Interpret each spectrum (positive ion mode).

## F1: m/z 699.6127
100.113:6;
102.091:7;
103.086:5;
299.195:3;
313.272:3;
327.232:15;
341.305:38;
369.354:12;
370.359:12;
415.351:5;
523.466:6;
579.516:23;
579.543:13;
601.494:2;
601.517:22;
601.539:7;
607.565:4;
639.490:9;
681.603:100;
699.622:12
Ion formula probably C42H83O7+. This ion alone may not settle the call. Estimated probability 0.56. Retention time: 8.5 min.
Annotated peaks: 699.622 C42H83O7+ (precursor); 681.603 C42H81O6+; 607.565 C39H75O4+; 601.539 C36H73O6+; 601.517 C39H69O4+; 369.354 C27H45+; 341.305 C21H41O3+; 327.232 C22H31O2+

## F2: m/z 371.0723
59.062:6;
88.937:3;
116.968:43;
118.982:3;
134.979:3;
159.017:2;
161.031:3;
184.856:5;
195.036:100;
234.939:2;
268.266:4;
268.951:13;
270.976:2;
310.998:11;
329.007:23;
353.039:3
Unassigned. Retention time: 8.8 min.

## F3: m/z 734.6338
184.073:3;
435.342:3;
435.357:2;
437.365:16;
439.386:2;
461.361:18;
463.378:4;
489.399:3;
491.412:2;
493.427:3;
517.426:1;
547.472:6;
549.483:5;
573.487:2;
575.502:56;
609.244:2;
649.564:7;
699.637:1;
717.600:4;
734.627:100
Ion C45H84NO6+, likely [M+NH4]+ of C45H80O6; structure open. Likely class: Glycerolipids. Estimated probability 0.88. Retention time: 9.1 min.
Annotated peaks: 734.627 C45H84NO6+ (precursor); 717.600 C45H81O6+; 575.502 C37H67O4+; 547.472 C35H63O4+; 493.427 C31H57O4+; 489.399 C31H53O4+; 463.378 C29H51O4+; 461.361 C29H49O4+; 437.365 C27H49O4+

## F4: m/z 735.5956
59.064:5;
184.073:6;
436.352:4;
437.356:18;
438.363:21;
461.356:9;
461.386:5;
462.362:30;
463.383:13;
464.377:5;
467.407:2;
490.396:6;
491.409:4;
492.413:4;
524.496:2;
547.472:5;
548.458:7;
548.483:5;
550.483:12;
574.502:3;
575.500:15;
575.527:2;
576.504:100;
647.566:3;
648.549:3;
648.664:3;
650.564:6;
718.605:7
Candidate ion formulas, none certain: C40H84N2O7P+ 0.11. Retention time: 9.1 min.

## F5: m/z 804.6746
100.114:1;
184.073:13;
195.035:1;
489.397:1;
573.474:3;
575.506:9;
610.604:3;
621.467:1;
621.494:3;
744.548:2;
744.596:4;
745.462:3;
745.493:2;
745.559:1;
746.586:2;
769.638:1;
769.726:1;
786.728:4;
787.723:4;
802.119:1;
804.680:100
Ion formula probably C46H95NO7P+. This scan alone may not settle the call. Retention time: 9.3 min.

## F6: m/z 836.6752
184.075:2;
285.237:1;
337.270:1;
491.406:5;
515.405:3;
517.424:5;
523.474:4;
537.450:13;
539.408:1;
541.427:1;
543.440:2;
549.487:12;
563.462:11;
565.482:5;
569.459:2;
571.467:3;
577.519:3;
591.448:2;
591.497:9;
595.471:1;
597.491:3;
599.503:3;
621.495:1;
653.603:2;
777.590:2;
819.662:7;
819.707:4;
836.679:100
Ion formula probably C53H90NO6+. Retention time: 9.3 min.
Annotated peaks: 836.679 C53H90NO6+ (precursor); 653.603 C48H77+; 621.495 C41H65O4+; 599.503 C39H67O4+; 597.491 C39H65O4+; 595.471 C39H63O4+; 591.497 C37H67O5+; 577.519 C37H69O4+; 569.459 C37H61O4+; 565.482 C35H65O5+; 549.487 C35H65O4+; 543.440 C35H59O4+; 541.427 C35H57O4+; 539.408 C35H55O4+; 537.450 C33H61O5+; 523.474 C33H63O4+; 517.424 C33H57O4+; 491.406 C31H55O4+

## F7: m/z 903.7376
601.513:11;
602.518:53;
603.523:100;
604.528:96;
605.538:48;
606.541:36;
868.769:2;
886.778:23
Ion formula C57H100NaO6+; adduct and structure open. This ion alone may not settle the call. Retention time: 10.4 min.

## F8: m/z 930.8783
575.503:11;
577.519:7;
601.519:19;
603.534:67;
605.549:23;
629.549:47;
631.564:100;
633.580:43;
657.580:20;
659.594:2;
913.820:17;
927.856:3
Ion formula probably C60H116NO5+. This ion alone may not settle the call. Estimated probability 0.52. Retention time: 10.9 min.
Annotated peaks: 633.580 C41H77O4+; 631.564 C41H75O4+; 605.549 C39H73O4+; 603.534 C39H71O4+; 577.519 C37H69O4+; 575.503 C37H67O4+

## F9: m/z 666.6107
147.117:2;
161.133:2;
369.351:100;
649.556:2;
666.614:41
Candidate ion formulas, none certain: C45H80NO2+ 0.26. Retention time: 13.2 min.

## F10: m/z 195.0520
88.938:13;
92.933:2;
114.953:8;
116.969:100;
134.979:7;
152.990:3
Reads as inorganic or metal-containing ion. Estimated probability 0.80. Retention time: 14.6 min.

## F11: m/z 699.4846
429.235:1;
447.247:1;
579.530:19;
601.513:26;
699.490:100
Ion formula probably C37H73NaO8P+. Retention time: 14.7 min.

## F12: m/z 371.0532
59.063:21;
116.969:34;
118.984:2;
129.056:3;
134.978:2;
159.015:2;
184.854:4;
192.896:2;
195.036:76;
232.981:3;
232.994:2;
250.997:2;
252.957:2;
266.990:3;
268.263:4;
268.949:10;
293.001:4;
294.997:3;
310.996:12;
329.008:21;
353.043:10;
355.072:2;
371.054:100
Reads as metal adduct ion. Estimated probability 0.78. Retention time: 16.4 min.

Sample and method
Organism: Homo sapiens
Material: fasted plasma
Clinical group: bipolar disorder (type I)
Method: positive mode QTOF
Title: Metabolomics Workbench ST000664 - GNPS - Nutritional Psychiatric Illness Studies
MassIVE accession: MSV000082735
